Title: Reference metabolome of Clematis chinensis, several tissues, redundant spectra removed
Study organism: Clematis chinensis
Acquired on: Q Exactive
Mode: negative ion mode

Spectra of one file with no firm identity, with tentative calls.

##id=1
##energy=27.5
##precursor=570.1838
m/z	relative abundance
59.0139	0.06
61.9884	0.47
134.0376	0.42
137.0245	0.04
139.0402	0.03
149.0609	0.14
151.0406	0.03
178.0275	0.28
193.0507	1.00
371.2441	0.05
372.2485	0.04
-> Best ion formula, uncertain: C25H32NO14-. Confidence 0.83.
Fragment ions: 59.0139 C2H3O2- | 134.0376 C8H6O2-• | 137.0245 C7H5O3- | 149.0609 C9H9O2- | 178.0275 C9H6O4-• | 193.0507 C10H9O4-

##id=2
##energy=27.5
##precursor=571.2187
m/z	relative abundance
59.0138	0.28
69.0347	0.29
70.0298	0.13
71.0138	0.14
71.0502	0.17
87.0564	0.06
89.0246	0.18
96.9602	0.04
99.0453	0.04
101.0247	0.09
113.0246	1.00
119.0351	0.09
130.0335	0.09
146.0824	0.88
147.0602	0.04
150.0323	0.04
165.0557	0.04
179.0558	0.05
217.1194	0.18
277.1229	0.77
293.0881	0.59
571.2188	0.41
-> Low-mass fragments fit 146.0824 C6H12NO3-, 113.0246 C5H5O3-, 101.0247 C4H5O3-, 89.0246 C3H5O3-, 87.0564 C3H7N2O-, 71.0502 C4H7O-, 71.0138 C3H3O2-, 70.0298 C3H4NO-, 69.0347 C4H5O-, 59.0138 C2H3O2-. Possible markers: 113.0246 (hexuronic acid or hexose fragment), 89.0246 (lactate).

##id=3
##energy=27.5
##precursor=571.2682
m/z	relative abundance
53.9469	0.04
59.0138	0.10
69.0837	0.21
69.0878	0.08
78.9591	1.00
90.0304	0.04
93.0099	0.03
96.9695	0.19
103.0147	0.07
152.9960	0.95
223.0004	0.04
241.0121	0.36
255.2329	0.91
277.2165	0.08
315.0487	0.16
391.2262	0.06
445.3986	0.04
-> Best ion formula, uncertain: C28H44O10P-. Confidence 0.60.
Fragment ions: 59.0138 C2H3O2- | 78.9591 O3P- | 96.9695 H2O4P- | 152.9960 C3H6O5P- | 241.0121 C6H10O8P- | 255.2329 C16H31O2- | 277.2165 C18H29O2- | 315.0487 C9H16O10P- | 391.2262 C19H36O6P-

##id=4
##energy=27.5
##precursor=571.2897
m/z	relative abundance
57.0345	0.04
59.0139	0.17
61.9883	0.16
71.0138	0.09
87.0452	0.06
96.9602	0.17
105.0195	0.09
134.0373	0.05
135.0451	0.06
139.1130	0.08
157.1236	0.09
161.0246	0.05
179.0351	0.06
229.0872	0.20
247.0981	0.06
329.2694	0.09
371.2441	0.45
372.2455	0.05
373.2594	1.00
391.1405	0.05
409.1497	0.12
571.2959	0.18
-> Low-mass fragments fit 157.1236 C9H17O2-, 139.1130 C9H15O-, 105.0195 C3H5O4-, 87.0452 C4H7O2-, 71.0138 C3H3O2-, 59.0139 C2H3O2-.

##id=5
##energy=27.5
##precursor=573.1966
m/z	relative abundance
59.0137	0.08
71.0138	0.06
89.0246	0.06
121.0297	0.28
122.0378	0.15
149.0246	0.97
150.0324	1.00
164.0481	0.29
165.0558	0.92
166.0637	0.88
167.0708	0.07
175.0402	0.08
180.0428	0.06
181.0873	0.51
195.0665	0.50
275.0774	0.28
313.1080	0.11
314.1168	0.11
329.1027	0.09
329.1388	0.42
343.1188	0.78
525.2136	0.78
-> Best ion formula, uncertain: C29H33O12-. Confidence 0.59.
Possible structures (probability): COc1cc(C(CO)C(=O)c2ccc(OC(CO)C(O)c3ccc(O)c(OC)c3)c(OC)c2)ccc1O as [M+CH3COO]- 10% | COc1ccc2c(c1)C(CO)C(c1cc(OC)c(OC(CO)C(O)c3ccc(O)c(OC)c3)c(OC)c1)O2 as [M+HCOO]- 6% | not listed 84%
Fragment ions: 59.0137 C2H3O2- | 71.0138 C3H3O2- | 89.0246 C3H5O3- | 121.0297 C7H5O2- | 122.0378 C7H6O2-• | 149.0246 C8H5O3- | 150.0324 C8H6O3-• | 164.0481 C9H8O3-• | 165.0558 C9H9O3- | 166.0637 C9H10O3-• | 167.0708 C9H11O3- | 175.0402 C10H7O3- | 181.0873 C10H13O3- | 195.0665 C10H11O4- | 275.0774 C11H15O8- | 313.1080 C18H17O5- | 314.1168 C18H18O5-• | 329.1027 C18H17O6- | 329.1388 C19H21O5- | 343.1188 C19H19O6-

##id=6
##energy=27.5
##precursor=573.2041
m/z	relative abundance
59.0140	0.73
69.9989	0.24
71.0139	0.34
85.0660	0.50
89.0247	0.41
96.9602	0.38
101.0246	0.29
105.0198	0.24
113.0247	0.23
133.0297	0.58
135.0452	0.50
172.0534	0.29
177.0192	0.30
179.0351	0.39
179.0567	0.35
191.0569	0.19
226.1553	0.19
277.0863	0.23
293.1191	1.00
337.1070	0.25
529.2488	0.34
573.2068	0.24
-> Best ion formula, uncertain: C22H37O17-. Confidence 0.59.
Fragment ions: 59.0140 C2H3O2- | 71.0139 C3H3O2- | 85.0660 C5H9O- | 89.0247 C3H5O3- | 101.0246 C4H5O3- | 105.0198 C3H5O4- | 113.0247 C5H5O3- | 133.0297 C8H5O2- | 135.0452 C8H7O2- | 172.0534 C11H8O2-• | 177.0192 C9H5O4- | 179.0351 C9H7O4- | 179.0567 C6H11O6- | 191.0569 C7H11O6- | 277.0863 C18H13O3- | 293.1191 C19H17O3- | 573.2068 C22H37O17- (precursor)

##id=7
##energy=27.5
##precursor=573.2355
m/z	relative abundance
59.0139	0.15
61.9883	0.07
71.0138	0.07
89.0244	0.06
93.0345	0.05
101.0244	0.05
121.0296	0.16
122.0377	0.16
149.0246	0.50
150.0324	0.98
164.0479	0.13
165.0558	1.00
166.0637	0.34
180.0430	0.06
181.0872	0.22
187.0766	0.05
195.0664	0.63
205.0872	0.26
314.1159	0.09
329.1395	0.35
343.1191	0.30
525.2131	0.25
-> Tentatively COc1cc(C(O)C(CO)Oc2ccc(C(O)C(CO)Oc3ccc(CCCO)cc3OC)cc2OC)ccc1O (C30H38O11, [M-H]-). Confidence 0.69.
Possible structures for C30H38O11 [M-H]- (probability): COc1cc(C(O)C(CO)Oc2ccc(C(O)C(CO)Oc3ccc(CCCO)cc3OC)cc2OC)ccc1O 69% | not listed 31%
Fragment ions: 59.0139 C2H3O2- | 71.0138 C3H3O2- | 89.0244 C3H5O3- | 93.0345 C6H5O- | 101.0244 C4H5O3- | 121.0296 C7H5O2- | 122.0377 C7H6O2-• | 149.0246 C8H5O3- | 150.0324 C8H6O3-• | 164.0479 C9H8O3-• | 165.0558 C9H9O3- | 166.0637 C9H10O3-• | 181.0872 C10H13O3- | 187.0766 C12H11O2- | 195.0664 C10H11O4- | 205.0872 C12H13O3- | 329.1395 C19H21O5- | 343.1191 C19H19O6- | 525.2131 C29H33O9- (CH4O2 lost)

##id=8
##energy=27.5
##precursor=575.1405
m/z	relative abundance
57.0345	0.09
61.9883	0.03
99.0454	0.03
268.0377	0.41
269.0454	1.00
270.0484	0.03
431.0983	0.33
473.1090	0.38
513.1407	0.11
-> Tentatively Chamaemeloside, CC(O)(CC(=O)O)CC(=O)OCC1OC(Oc2cc(O)c3c(=O)cc(-c4ccc(O)cc4)oc3c2)C(O)C(O)C1O or a related isomer (C27H28O14, [M-H]-). Confidence 0.52.
Possible structures for C27H28O14 [M-H]- (probability): Chamaemeloside, CC(O)(CC(=O)O)CC(=O)OCC1OC(Oc2cc(O)c3c(=O)cc(-c4ccc(O)cc4)oc3c2)C(O)C(O)C1O 35% | not listed 65%
Fragment ions: 57.0345 C3H5O- | 268.0377 C15H8O5-• | 269.0454 C15H9O5- | 431.0983 C21H19O10- | 473.1090 C23H21O11- | 513.1407 C26H25O11- (CH2O3 lost)
